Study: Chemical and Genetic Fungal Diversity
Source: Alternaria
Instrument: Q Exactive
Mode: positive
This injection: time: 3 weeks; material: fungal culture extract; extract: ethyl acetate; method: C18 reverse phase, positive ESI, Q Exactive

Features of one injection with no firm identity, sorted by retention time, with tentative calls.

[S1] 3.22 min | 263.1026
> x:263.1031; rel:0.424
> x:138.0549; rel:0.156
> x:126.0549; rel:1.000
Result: [M+H]+ of C13H14N2O4; a weak lead is Cc1cc(O)c(Cc2c(O)cc(C)[nH]c2=O)c(=O)[nH]1 or something close to it. (p = 0.51).
Candidates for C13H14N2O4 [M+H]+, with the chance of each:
- Cc1cc(O)c(Cc2c(O)cc(C)[nH]c2=O)c(=O)[nH]1, p=0.40
- Dietziamide A, CC=C1NC(=O)C(CC2=C(O)C(=CC)NC2=O)=C1O, p=0.07
- Nc1cc(O)c(Cc2cc(O)c(N)cc2O)cc1O, p=0.04
- not listed, p=0.49
Fragment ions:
- 263.1031 precursor
- 138.0549 C7H8NO2+
- 126.0549 C6H8NO2+

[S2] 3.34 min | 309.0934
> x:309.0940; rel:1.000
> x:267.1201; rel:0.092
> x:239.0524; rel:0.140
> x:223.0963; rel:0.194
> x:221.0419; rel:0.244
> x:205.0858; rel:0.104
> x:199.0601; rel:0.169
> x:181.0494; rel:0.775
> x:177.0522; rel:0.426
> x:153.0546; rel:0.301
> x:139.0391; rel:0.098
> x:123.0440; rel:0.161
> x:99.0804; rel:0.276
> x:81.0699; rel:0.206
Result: Mass differences fit C5H8O4 to 177.0522. Small ions: 153.0546 C8H9O3+, 139.0391 C7H7O3+, 123.0440 C7H7O2+, 99.0804 C6H11O+, 81.0699 C6H9+. Tentative formulas, best first: C13H18NaO7+, score 0.24.

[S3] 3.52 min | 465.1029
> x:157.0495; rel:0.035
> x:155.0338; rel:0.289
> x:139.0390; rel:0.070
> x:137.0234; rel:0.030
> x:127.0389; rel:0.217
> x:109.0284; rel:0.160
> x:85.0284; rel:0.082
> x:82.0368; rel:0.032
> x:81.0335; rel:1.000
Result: Ion formula probably C21H21O12+. (p = 0.56).
Fragment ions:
- 155.0338 C7H7O4+
- 139.0390 C7H7O3+
- 127.0389 C6H7O3+
- 109.0284 C6H5O2+
- 85.0284 C4H5O2+
- 81.0335 C5H5O+

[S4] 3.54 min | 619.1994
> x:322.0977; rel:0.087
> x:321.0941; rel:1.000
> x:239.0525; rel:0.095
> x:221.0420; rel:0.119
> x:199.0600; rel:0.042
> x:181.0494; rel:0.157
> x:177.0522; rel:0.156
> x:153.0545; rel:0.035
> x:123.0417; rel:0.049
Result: Ion formula probably C28H36NaO14+. (p = 0.85).
Fragment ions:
- 321.0941 C14H18NaO7+
- 239.0525 C9H12NaO6+
- 221.0420 C9H10NaO5+
- 199.0600 C9H11O5+
- 181.0494 C9H9O4+
- 177.0522 C8H10NaO3+
- 123.0417 C5H8NaO2+

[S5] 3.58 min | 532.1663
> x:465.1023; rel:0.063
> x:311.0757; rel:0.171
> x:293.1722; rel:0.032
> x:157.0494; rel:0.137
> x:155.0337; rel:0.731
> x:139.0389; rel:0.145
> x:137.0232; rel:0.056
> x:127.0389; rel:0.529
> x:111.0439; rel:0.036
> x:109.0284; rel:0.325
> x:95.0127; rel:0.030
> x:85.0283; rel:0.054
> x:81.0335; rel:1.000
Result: C22H30NO14+; most likely C22H26O14 as [M+NH4]+. No structure assigned. (p = 0.83).
Fragment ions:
- 465.1023 C21H21O12+ (loss of CH9NO2)
- 311.0757 C14H15O8+
- 157.0494 C7H9O4+
- 155.0337 C7H7O4+
- 139.0389 C7H7O3+
- 137.0232 C7H5O3+
- 127.0389 C6H7O3+
- 109.0284 C6H5O2+
- 85.0283 C4H5O2+
- 81.0335 C5H5O+

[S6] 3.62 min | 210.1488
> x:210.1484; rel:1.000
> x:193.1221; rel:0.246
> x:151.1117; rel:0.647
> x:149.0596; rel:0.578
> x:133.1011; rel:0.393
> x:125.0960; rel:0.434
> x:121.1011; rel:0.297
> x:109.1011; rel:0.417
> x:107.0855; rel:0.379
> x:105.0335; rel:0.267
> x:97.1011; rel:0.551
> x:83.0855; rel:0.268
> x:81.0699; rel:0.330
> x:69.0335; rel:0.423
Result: Ion formula probably C12H20NO2+. (p = 0.78).
Fragment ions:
- 210.1484 precursor
- 193.1221 C12H17O2+ (loss of NH3)
- 151.1117 C10H15O+ (loss of C2H5NO)
- 133.1011 C10H13+ (loss of C2H7NO2)
- 125.0960 C8H13O+ (loss of C4H7NO)
- 109.1011 C8H13+
- 107.0855 C8H11+
- 105.0335 C7H5O+
- 97.1011 C7H13+
- 83.0855 C6H11+
- 81.0699 C6H9+
- 69.0335 C4H5O+

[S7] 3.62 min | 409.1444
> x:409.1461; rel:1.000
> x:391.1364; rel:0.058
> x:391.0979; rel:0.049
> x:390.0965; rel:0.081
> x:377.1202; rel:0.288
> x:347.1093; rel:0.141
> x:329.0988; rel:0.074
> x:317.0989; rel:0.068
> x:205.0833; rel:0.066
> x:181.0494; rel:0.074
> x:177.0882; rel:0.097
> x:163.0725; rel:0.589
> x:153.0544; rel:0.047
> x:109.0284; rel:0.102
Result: Small ions: 153.0544 C8H9O3+, 109.0284 C6H5O2+.

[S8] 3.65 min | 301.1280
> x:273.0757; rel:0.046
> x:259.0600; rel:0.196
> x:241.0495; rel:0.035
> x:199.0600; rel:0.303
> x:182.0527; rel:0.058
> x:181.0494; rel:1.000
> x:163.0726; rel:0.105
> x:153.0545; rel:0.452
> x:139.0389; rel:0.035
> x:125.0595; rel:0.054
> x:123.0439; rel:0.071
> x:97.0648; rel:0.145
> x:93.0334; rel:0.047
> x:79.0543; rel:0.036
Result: Ion formula probably C14H21O7+. (p = 0.67).
Fragment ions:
- 199.0600 C9H11O5+
- 181.0494 C9H9O4+
- 153.0545 C8H9O3+
- 125.0595 C7H9O2+
- 123.0439 C7H7O2+
- 97.0648 C6H9O+
- 93.0334 C6H5O+

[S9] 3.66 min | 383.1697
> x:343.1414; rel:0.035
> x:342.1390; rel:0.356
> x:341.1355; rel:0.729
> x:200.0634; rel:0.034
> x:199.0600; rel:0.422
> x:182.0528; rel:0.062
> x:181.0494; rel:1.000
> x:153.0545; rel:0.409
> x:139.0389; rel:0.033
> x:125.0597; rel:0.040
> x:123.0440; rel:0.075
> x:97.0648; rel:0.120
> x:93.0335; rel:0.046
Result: Ion formula probably C19H27O8+. (p = 0.83).
Fragment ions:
- 199.0600 C9H11O5+
- 181.0494 C9H9O4+
- 153.0545 C8H9O3+
- 125.0597 C7H9O2+
- 123.0440 C7H7O2+
- 97.0648 C6H9O+
- 93.0335 C6H5O+

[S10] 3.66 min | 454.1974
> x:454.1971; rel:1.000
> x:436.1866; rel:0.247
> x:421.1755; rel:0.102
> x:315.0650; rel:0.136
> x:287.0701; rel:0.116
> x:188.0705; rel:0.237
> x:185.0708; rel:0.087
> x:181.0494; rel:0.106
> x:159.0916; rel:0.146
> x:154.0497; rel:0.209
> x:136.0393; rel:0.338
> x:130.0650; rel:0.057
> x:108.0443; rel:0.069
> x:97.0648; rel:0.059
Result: Ion formula probably C24H28N3O6+. (p = 0.83).
Fragment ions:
- 454.1971 precursor
- 436.1866 C24H26N3O5+ (loss of H2O)
- 188.0705 C11H10NO2+
- 185.0708 C11H9N2O+
- 181.0494 C9H9O4+
- 159.0916 C10H11N2+
- 154.0497 C7H8NO3+
- 136.0393 C7H6NO2+
- 130.0650 C9H8N+
- 108.0443 C6H6NO+
- 97.0648 C6H9O+

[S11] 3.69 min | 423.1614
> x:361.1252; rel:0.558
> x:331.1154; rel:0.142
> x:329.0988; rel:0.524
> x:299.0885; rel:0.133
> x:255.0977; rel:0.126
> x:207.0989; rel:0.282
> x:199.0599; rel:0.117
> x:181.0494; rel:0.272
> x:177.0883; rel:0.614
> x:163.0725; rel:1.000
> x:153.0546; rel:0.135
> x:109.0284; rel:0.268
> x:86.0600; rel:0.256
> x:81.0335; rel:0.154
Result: Small ions: 153.0546 C8H9O3+, 109.0284 C6H5O2+, 86.0600 C4H8NO+, 81.0335 C5H5O+.

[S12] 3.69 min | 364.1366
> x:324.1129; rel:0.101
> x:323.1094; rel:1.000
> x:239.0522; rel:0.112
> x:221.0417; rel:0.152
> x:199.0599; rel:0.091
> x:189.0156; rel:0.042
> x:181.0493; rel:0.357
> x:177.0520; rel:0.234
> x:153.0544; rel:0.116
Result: Ion formula probably C16H23NNaO7+. Another ion of the same compound would help confirm this. (p = 0.85).
Fragment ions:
- 323.1094 C14H20NaO7+ (loss of C2H3N)
- 239.0522 C9H12NaO6+
- 221.0417 C9H10NaO5+
- 199.0599 C9H11O5+
- 189.0156 C8H6NaO4+
- 181.0493 C9H9O4+
- 177.0520 C8H10NaO3+
- 153.0544 C8H9O3+

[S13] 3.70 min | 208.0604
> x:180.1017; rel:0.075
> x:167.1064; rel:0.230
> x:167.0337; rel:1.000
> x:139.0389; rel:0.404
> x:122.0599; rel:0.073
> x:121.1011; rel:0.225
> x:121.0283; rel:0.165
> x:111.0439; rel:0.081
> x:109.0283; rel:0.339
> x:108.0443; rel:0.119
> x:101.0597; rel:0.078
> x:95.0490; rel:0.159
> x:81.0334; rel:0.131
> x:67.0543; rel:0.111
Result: Ion formula probably C10H10NO4+. Another ion of the same compound would help confirm this. (p = 0.50).
Fragment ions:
- 167.0337 C8H7O4+ (loss of C2H3N)
- 139.0389 C7H7O3+ (loss of C3H3NO)
- 122.0599 C7H8NO+ (loss of C3H2O3)
- 121.0283 C7H5O2+ (loss of C3H5NO2)
- 111.0439 C6H7O2+ (loss of C4H3NO2)
- 109.0283 C6H5O2+ (loss of C4H5NO2)
- 108.0443 C6H6NO+
- 95.0490 C6H7O+
- 81.0334 C5H5O+
- 67.0543 C5H7+

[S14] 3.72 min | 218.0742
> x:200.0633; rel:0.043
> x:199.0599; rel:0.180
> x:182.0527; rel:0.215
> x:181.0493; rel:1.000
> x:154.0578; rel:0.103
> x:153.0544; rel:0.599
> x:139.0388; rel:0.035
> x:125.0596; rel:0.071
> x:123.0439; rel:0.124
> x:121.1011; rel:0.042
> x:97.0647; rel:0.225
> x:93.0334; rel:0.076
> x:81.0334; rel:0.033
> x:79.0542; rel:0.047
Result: C9H13O6+; most likely C9H12O6 as [M+H]+. No structure assigned. The selected precursor is its M+1 isotope peak. (p = 0.90)

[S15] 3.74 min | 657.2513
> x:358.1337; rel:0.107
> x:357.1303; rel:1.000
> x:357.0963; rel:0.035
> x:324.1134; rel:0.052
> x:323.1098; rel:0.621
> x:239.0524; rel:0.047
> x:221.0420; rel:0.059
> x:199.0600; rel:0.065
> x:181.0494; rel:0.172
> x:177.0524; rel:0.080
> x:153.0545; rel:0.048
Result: Tentative formulas, best first: C32H42NaO13+, score 0.70. If right, neutral C32H42O13, [M+Na]+. If C32H42NaO13+: main product ions: 357.1303 C18H22NaO6+, 323.1098 C14H20NaO7+, 239.0524 C9H12NaO6+, 221.0420 C9H10NaO5+, 199.0600 C9H11O5+, 181.0494 C9H9O4+, 177.0524 C8H10NaO3+, 153.0545 C8H9O3+.
